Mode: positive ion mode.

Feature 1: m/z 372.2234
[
89.0594 | 25 C4H9O2+
99.0432 | 10 C5H7O2+
117.0541 | 100 C5H9O3+
133.0856 | 30 C6H13O3+
161.0804 | 9 C7H13O4+
354.1351 | 12
372.2224 | 74 C15H34NO9+ (precursor)
]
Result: [M+NH4]+ of C15H30O9, probably COC(=O)COCCOCCOCCOCCOCCOCCO. Confidence 0.72. Eluted at 3.7 min.
Candidates for C15H30O9 [M+NH4]+, with the chance of each: COC(=O)COCCOCCOCCOCCOCCOCCO: 0.72 | O=C(O)CCOCCOCCOCCOCCOCCOCCO: 0.05 | other: 0.23

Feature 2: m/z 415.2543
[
89.0592 | 100 C4H9O2+
104.0071 | 5
107.0696 | 4 C4H11O3+
131.0082 | 4
133.0854 | 71 C6H13O3+
170.0295 | 4
177.1125 | 14
214.0325 | 5
226.7549 | 5
333.1565 | 6
]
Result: [M+H]+ of C18H38O10, probably Nonaethylene glycol, OCCOCCOCCOCCOCCOCCOCCOCCOCCO. This scan alone may not settle the call. Confidence 0.90. Eluted at 3.4 min.
Candidates for C18H38O10 [M+H]+, with the chance of each: Nonaethylene glycol, OCCOCCOCCOCCOCCOCCOCCOCCOCCO: 0.90 | other: 0.10

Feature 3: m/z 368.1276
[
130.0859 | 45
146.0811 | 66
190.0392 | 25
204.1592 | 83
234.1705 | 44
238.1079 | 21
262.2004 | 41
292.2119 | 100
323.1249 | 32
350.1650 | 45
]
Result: Composition C16H22N3O5S+; not identified further. This scan alone may not settle the call. Eluted at 2.5 min.

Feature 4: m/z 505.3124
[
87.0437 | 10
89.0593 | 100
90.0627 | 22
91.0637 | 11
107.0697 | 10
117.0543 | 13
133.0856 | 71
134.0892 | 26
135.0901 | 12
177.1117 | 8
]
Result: [M+H]+ of C22H46O12, probably undecaethylene glycol, OCCOCCOCCOCCOCCOCCOCCOCCOCCOCCOCCO. The selected precursor is its M+2 isotope peak. Confidence 0.72. Eluted at 3.8 min.

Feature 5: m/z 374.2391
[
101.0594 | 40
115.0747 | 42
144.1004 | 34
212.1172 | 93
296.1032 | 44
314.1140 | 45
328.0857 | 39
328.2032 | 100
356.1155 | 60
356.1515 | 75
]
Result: Composition C15H36NO9+; not identified further. This scan alone may not settle the call. Eluted at 2.7 min.

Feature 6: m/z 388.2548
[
87.0439 | 3
89.0592 | 81 C4H9O2+
107.0703 | 6 C4H11O3+
133.0854 | 100 C6H13O3+
177.1117 | 29 C8H17O4+
221.1401 | 3
239.1495 | 4
283.1747 | 5 C12H27O7+
327.2010 | 5 C14H31O8+ loss of C2H7NO
371.2278 | 10
]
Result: [M+NH4]+ of C16H34O9, probably Octaethylene glycol, OCCOCCOCCOCCOCCOCCOCCOCCO. Confidence 0.89. Eluted at 3.2 min.
Candidates for C16H34O9 [M+NH4]+, with the chance of each: Octaethylene glycol, OCCOCCOCCOCCOCCOCCOCCOCCO: 0.89 | other: 0.11

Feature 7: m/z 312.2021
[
84.0804 | 5
89.0592 | 14 C4H9O2+
117.0541 | 100 C5H9O3+
133.0854 | 25 C6H13O3+
151.0749 | 5 C9H11O2+
161.0804 | 11 C7H13O4+
207.1221 | 6 C9H19O5+
267.1440 | 35
267.1707 | 7
294.1807 | 23
]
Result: Likely formula C13H26O7 ([M+NH4]+, ion C13H30NO7+). Confidence 0.88. Eluted at 3.0 min.
Candidates for C13H26O7 [M+NH4]+, with the chance of each: CCOCCOCCOCCOCCOCC(=O)OC: 0.08 | CCOC(=O)CCOCCOCCOCCOCCO: 0.07 | other: 0.85

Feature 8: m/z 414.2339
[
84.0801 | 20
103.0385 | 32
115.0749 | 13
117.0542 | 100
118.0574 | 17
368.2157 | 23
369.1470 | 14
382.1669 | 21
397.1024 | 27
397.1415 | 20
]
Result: Composition C17H36NO10+; not identified further. This scan alone may not settle the call. Eluted at 3.7 min.

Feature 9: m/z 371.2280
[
56.9102 | 3
87.0432 | 6 C4H7O2+
89.0592 | 100 C4H9O2+
107.0692 | 5 C4H11O3+
108.8519 | 3
133.0854 | 89 C6H13O3+
177.1114 | 15 C8H17O4+
181.1267 | 3
227.1379 | 7
272.9956 | 3
]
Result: Tentatively Octaethylene glycol, OCCOCCOCCOCCOCCOCCOCCOCCO (C16H34O9, [M+H]+). Confidence 0.57. Eluted at 3.2 min.
Candidates for C16H34O9 [M+H]+, with the chance of each: Octaethylene glycol, OCCOCCOCCOCCOCCOCCOCCOCCO: 0.57 | other: 0.43

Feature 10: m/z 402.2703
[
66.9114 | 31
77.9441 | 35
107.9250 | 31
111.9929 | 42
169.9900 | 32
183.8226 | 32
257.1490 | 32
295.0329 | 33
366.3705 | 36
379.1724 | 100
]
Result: Best ion formula, uncertain: C17H40NO9+. This scan alone may not settle the call. Eluted at 2.7 min.

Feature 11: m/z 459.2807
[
63.9920 | 5
83.9160 | 4
87.0437 | 5 C4H7O2+
89.0592 | 100 C4H9O2+
118.0290 | 5
133.0855 | 78 C6H13O3+
169.9273 | 5
177.1116 | 11 C8H17O4+
243.0161 | 5
291.6779 | 5
]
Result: Tentatively decaethylene glycol, OCCOCCOCCOCCOCCOCCOCCOCCOCCOCCO (C20H42O11, [M+H]+). Class: Organooxygen compounds. Confidence 0.70. Eluted at 3.3 min.
Candidates for C20H42O11 [M+H]+, with the chance of each: decaethylene glycol, OCCOCCOCCOCCOCCOCCOCCOCCOCCOCCO: 0.70 | other: 0.30

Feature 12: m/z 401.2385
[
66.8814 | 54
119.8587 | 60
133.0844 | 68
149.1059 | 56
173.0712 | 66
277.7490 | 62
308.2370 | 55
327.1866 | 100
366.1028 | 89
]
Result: Composition C17H37O10+; not identified further. This scan alone may not settle the call. Eluted at 3.0 min.

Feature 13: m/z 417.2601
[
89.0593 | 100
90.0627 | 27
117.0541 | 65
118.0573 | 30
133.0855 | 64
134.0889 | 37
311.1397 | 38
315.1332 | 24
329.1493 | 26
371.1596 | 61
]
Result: Low-mass fragments fit 133.0855 C6H13O3+, 117.0541 C5H9O3+, 89.0593 C4H9O2+. No formula scored well. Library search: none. Eluted at 3.5 min.

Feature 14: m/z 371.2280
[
87.0437 | 4 C4H7O2+
89.0593 | 100 C4H9O2+
90.0625 | 5
107.0699 | 6 C4H11O3+
130.0859 | 2
133.0856 | 82 C6H13O3+
134.0889 | 6
151.0962 | 2
177.1118 | 14 C8H17O4+
178.1150 | 2
]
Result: Tentatively Octaethylene glycol, OCCOCCOCCOCCOCCOCCOCCOCCO (C16H34O9, [M+H]+). Class: Organooxygen compounds. Confidence 0.57. Eluted at 2.8 min.
Candidates for C16H34O9 [M+H]+, with the chance of each: Octaethylene glycol, OCCOCCOCCOCCOCCOCCOCCOCCO: 0.57 | other: 0.43

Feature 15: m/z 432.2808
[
87.0435 | 6 C4H7O2+
89.0592 | 82 C4H9O2+
107.0697 | 6 C4H11O3+
131.0699 | 3
133.0854 | 100 C6H13O3+
177.1116 | 22 C8H17O4+
221.1377 | 3
371.2268 | 2
415.2524 | 3
421.8658 | 2
]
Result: [M+NH4]+ of C18H38O10, probably Nonaethylene glycol, OCCOCCOCCOCCOCCOCCOCCOCCOCCO. Confidence 0.87. Eluted at 3.4 min.
Candidates for C18H38O10 [M+NH4]+, with the chance of each: Nonaethylene glycol, OCCOCCOCCOCCOCCOCCOCCOCCOCCO: 0.87 | other: 0.13

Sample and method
Source given for the study: environmental samples
Instrument: LTQ Orbitrap Elite
Material: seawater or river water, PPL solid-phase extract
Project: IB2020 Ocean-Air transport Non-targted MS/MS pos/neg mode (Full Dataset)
